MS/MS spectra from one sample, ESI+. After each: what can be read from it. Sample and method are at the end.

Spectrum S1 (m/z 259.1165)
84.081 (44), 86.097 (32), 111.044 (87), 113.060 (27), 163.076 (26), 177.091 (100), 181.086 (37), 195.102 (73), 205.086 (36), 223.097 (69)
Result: Mass differences fit 2 H2O to 223.097, CH2O2 + H2O to 195.102, C6H10O4 to 113.060. Small ions: 86.097 C5H12N+, 84.081 C5H10N+. Observed at 1.6 min.

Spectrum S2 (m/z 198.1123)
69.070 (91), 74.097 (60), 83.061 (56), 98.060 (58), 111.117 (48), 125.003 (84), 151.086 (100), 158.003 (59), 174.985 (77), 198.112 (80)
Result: Ion formula probably C10H16NO3+. Observed at 1.6 min.
Peak assignments: 198.112: C10H16NO3+ (precursor) | 111.117: C8H15+ (loss of C2HNO3) | 98.060: C5H8NO+ (loss of C5H8O2) | 74.097: C4H12N+ (loss of C6H4O3) | 69.070: C5H9+ (loss of C5H7NO3)

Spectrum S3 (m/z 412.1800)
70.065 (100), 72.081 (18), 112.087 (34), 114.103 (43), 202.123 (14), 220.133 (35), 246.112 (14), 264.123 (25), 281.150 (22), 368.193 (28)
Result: Small ions: 112.087 C5H10N3+, 72.081 C4H10N+, 70.065 C4H8N+. Observed at 1.6 min.

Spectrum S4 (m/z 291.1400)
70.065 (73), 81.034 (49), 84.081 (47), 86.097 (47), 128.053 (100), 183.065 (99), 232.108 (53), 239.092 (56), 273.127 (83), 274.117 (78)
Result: Small ions: 86.097 C5H12N+, 84.081 C5H10N+, 81.034 C5H5O+, 70.065 C4H8N+. Observed at 1.6 min.

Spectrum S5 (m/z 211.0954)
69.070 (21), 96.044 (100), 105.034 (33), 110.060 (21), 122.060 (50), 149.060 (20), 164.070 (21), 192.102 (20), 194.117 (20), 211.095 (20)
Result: Small ions: 69.070 C5H9+. Observed at 1.6 min.

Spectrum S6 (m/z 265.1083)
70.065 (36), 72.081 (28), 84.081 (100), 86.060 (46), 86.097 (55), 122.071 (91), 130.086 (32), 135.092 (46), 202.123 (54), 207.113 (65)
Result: Small ions: 135.092 C8H11N2+, 86.097 C5H12N+, 86.060 C4H8NO+, 84.081 C5H10N+, 72.081 C4H10N+, 70.065 C4H8N+. Observed at 1.6 min.

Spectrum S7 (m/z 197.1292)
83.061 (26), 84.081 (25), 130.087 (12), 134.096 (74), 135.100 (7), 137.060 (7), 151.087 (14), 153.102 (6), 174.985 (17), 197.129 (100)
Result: Tentatively alpha-Amino-1H-pyrrole-1-hexanoic acid, NC(CCCCn1cccc1)C(=O)O (C10H16N2O2, [M+H]+). Observed at 1.6 min.
Structure candidates for C10H16N2O2 [M+H]+, most likely first: alpha-Amino-1H-pyrrole-1-hexanoic acid, NC(CCCCn1cccc1)C(=O)O (0.55) | Amyclenomycin, NC1C=CC(CCC(N)C(=O)O)C=C1 (0.06) | other (0.39)
Peak assignments: 197.129: C10H17N2O2+ (precursor) | 153.102: C8H13N2O+ (loss of C2H4O) | 151.087: C8H11N2O+ (loss of C2H6O) | 137.060: C8H9O2+ (loss of C2H8N2) | 134.096: C9H12N+ (loss of CH5NO2) | 130.087: C6H12NO2+ (loss of C4H5N) | 84.081: C5H10N+ (loss of C5H7NO2) | 83.061: C4H7N2+ (loss of C6H10O2)

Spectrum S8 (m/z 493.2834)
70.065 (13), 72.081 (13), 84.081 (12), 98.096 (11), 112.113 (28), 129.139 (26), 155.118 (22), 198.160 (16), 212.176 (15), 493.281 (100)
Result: Tentatively O=C1C2c3cc(ccc3OC2c2ccc(O)cc2)C2CC(O)=NCCCN1CCCCNCCCN2 or a related isomer (C28H36N4O4, [M+H]+). Observed at 1.6 min.
Structure candidates for C28H36N4O4 [M+H]+, most likely first: O=C1C2c3cc(ccc3OC2c2ccc(O)cc2)C2CC(O)=NCCCN1CCCCNCCCN2 (0.36) | O=C1CC2NCCCNCCCCN(CCCN1)C(=O)C1c3c(cccc32)OC1c1ccc(O)cc1 (0.12) | O=C1CC2NCCCNCCCCN(CCCN1)C(=O)C=Cc1ccc(O)c(c1)Oc1ccc2cc1 (0.09) | O=C1CC2NCCCCNCCCN(CCCN1)C(=O)C1c3cc2ccc3OC1c1ccc(O)cc1 (0.06) | other (0.37)
Peak assignments: 493.281: C28H37N4O4+ (precursor) | 212.176: C11H22N3O+ | 198.160: C10H20N3O+ | 155.118: C8H15N2O+ | 129.139: C7H17N2+ | 112.113: C7H14N+ | 98.096: C6H12N+ | 84.081: C5H10N+ | 72.081: C4H10N+ | 70.065: C4H8N+

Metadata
Organism: Rattus norvegicus
Acquired on: Q Exactive
Run details: material: feces
Study: ONR RatStudy
Keywords: Sleep Deprivation
